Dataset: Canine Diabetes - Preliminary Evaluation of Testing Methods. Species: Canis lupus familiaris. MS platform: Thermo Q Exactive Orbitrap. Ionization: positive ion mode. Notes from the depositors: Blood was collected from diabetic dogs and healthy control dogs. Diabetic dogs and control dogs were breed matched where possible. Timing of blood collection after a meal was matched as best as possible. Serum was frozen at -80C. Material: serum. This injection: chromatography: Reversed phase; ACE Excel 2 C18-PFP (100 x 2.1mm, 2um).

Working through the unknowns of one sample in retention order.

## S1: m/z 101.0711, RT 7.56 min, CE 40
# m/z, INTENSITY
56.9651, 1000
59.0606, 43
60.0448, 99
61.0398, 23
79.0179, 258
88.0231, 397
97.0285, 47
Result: Tentative composition C4H9N2O+. The call may need more than this one scan. Some main peaks are unassigned, so the spectrum may be mixed. The spectrum may be mixed.

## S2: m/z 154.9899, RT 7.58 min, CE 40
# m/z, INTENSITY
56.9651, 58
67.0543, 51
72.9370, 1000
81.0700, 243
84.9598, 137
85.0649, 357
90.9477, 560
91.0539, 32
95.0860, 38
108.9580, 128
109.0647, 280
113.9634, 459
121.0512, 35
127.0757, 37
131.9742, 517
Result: Reads as inorganic or metal-containing ion. (p = 0.80) The spectrum may be mixed.

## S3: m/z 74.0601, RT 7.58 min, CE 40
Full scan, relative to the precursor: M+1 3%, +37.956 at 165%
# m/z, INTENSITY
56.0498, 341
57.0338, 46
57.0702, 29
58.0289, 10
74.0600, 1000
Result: Neutral losses: NH3 to 57.0338, H2O to 56.0498. Fragment formulas: 57.0338 C3H5O+, 56.0498 C3H6N+. Tentatively Aminoacetone, CC(=O)CN (C3H7NO, [M+H]+). (p = 0.52).
Ranked candidates for C3H7NO [M+H]+: Aminoacetone, CC(=O)CN, p=0.52; other, p=0.48

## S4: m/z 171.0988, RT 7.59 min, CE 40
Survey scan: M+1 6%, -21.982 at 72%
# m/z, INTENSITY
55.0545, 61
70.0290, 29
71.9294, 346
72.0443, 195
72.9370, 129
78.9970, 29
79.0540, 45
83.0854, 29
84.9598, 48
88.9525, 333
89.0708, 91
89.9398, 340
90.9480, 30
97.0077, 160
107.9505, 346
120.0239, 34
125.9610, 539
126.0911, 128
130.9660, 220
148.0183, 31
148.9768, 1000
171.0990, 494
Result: Composition C7H16NaO3+; not identified further. Another ion of the same compound would help confirm this. Some main peaks are unassigned, so the spectrum may be mixed.

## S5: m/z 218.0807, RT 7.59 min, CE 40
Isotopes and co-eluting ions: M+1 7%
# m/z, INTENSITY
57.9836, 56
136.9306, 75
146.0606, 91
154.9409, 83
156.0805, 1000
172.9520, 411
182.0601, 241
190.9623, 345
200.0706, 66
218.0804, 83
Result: Neutral losses: 2 H2O to 182.0601. Likely formula C12H11NO3 ([M+H]+, ion C12H12NO3+). The call may need more than this one scan. (p = 0.70).
Ranked candidates for C12H11NO3 [M+H]+: 3-hydroxy-3-quinolin-8-ylpropanoic acid, O=C(O)CC(O)c1cccc2cccnc12, p=0.14; 3-hydroxy-3-quinolin-2-ylpropanoic acid, O=C(O)CC(O)c1ccc2ccccc2n1, p=0.07; other, p=0.79

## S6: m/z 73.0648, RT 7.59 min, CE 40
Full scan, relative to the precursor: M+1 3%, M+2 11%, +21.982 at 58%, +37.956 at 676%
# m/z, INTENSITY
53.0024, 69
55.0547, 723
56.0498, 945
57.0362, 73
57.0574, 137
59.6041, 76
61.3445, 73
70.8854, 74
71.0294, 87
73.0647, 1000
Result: Neutral losses: H2O to 55.0547. Likely formula C4H8O ([M+H]+, ion C4H9O+).

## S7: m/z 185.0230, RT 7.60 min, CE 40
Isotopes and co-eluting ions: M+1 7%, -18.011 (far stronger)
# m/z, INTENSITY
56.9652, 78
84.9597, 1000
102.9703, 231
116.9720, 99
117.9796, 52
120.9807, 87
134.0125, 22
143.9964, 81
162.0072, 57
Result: Likely calcium adduct ion: CaC5H9N2O3+. (p = 0.93)

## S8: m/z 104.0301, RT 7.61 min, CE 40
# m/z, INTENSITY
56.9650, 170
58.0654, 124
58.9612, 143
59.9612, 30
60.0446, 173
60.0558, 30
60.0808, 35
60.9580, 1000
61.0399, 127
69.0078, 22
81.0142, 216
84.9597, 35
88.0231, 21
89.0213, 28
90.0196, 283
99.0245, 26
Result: Formula: undetermined. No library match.

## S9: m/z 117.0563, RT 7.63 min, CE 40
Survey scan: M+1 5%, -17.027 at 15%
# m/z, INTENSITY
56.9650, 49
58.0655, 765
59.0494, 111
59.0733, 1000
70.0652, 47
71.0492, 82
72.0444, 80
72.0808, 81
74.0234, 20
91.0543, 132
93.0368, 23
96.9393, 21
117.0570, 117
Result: Formula: undetermined. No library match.

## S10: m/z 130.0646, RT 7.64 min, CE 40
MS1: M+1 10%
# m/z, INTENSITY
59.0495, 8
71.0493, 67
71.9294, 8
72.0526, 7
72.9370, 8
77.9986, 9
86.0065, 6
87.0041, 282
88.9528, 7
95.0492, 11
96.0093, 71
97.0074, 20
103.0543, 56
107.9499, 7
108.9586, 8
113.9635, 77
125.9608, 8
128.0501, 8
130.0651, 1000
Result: Neutral losses: HCN to 103.0543. Composition C9H8N+; not identified further. May be an in-source fragment.

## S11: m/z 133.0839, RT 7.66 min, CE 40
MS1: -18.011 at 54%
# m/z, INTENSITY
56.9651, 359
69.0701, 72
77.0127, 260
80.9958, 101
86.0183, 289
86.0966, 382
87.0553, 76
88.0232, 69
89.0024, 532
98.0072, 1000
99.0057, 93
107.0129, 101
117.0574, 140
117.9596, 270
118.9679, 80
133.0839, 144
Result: Formula: undetermined. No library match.

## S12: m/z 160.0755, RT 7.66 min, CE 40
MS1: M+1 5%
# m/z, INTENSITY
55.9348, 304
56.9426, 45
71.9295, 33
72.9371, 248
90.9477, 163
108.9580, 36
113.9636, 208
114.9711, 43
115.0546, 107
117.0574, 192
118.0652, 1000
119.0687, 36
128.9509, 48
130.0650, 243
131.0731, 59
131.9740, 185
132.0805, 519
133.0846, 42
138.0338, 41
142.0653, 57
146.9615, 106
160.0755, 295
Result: Neutral losses: CO to 132.0805, CH2O to 130.0650, C2H2O to 118.0652, CH3NO to 115.0546. Likely Indole-3-acetaldehyde, O=CCc1c[nH]c2ccccc12 (C10H9NO, [M+H]+). Class: Indoles and derivatives. (p = 0.81).
Ranked candidates for C10H9NO [M+H]+: Indole-3-acetaldehyde, O=CCc1c[nH]c2ccccc12, p=0.81; other, p=0.19

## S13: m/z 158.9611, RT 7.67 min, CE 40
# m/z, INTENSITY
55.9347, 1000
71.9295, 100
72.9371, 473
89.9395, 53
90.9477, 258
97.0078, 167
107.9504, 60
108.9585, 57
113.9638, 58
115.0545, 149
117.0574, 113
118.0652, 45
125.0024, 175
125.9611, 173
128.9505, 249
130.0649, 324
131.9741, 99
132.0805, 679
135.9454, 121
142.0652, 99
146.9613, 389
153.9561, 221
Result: Reads as inorganic or metal-containing ion. (p = 0.80)

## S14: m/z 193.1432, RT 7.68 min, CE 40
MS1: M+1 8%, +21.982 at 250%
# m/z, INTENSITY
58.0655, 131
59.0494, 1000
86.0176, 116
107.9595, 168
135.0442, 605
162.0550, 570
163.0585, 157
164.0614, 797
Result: Tentative composition C9H21O4+. The call may need more than this one scan. Some main peaks are unassigned, so the spectrum may be mixed.

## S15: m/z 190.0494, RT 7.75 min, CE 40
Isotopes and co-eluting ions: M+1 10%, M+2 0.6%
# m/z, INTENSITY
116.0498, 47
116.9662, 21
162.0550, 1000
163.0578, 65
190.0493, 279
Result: Neutral losses: CO to 162.0550. Main product ions: 162.0550 C9H8NO2+, 116.0498 C8H6N+. Tentatively Kynurenic acid, O=C(O)c1cc(=O)c2ccccc2[nH]1 (C10H7NO3, [M+H]+). (p = 0.65).
Ranked candidates for C10H7NO3 [M+H]+: Kynurenic acid, O=C(O)c1cc(=O)c2ccccc2[nH]1, p=0.65; 8-hydroxy-2-quinolinecarboxylic acid, O=C(O)c1ccc2cccc(O)c2n1, p=0.05; other, p=0.30

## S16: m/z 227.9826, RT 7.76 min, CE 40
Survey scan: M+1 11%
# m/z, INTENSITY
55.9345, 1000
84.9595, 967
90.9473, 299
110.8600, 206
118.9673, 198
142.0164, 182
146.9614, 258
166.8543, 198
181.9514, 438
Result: Reads as inorganic or metal-containing ion. (p = 0.65)

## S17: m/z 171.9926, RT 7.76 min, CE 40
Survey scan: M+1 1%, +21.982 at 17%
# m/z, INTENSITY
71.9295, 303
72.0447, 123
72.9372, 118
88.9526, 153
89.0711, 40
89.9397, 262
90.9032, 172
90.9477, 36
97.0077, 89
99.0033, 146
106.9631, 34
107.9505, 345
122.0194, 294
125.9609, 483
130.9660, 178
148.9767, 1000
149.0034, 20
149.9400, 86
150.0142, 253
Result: Reads as inorganic or metal-containing ion. (p = 0.80)

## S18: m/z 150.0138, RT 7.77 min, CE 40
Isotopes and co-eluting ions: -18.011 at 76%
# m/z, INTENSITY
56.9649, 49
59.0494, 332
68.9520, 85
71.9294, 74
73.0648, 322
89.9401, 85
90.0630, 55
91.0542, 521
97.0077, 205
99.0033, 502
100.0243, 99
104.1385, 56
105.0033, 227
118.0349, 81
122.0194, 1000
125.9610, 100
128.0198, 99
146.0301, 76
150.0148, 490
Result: Neutral losses: CO to 122.0194. Formula: undetermined. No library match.

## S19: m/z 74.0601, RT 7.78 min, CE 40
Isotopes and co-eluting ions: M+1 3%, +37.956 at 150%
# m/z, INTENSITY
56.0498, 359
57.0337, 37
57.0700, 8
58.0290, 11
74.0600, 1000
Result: Neutral losses: NH3 to 57.0337, H2O to 56.0498. Tentatively Aminoacetone, CC(=O)CN (C3H7NO, [M+H]+). (p = 0.52).
Ranked candidates for C3H7NO [M+H]+: Aminoacetone, CC(=O)CN, p=0.52; other, p=0.48

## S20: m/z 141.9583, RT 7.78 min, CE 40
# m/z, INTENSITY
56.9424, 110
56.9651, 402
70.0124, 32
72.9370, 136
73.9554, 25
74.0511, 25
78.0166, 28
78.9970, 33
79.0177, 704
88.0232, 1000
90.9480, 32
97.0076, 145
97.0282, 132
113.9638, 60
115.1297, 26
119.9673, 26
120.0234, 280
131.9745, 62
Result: Formula: undetermined. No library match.

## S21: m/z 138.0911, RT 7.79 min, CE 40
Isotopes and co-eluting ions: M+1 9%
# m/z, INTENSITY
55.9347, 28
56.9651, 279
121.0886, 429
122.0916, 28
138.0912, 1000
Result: Tentative composition C8H12NO+. (p = 0.85).
Ranked candidates for C8H12NO [M]+: 1-hydroxy-2,3,6-trimethylpyridin-1-ium, Cc1ccc(C)[n+](O)c1C, p=0.14; 1-hydroxy-2,4,6-trimethylpyridin-1-ium, Cc1cc(C)[n+](O)c(C)c1, p=0.13; 1-hydroxy-3,4,5-trimethylpyridin-1-ium, Cc1c[n+](O)cc(C)c1C, p=0.09; 1-hydroxy-2,3,4-trimethylpyridin-1-ium, Cc1cc[n+](O)c(C)c1C, p=0.04; other, p=0.60

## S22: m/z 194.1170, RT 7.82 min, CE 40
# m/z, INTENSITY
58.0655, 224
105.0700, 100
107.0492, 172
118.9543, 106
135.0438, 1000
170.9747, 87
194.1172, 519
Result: Neutral losses: C3H9N to 135.0438. Tentatively (4-carboxyphenyl)methyl-trimethylazanium, C[N+](C)(C)Cc1ccc(C(=O)O)cc1 (C11H16NO2, [M]+). (p = 0.56) The spectrum may be mixed.
Ranked candidates for C11H16NO2 [M]+: (4-carboxyphenyl)methyl-trimethylazanium, C[N+](C)(C)Cc1ccc(C(=O)O)cc1, p=0.56; (3-carboxyphenyl)methyl-trimethylazanium, C[N+](C)(C)Cc1cccc(C(=O)O)c1, p=0.06; other, p=0.38
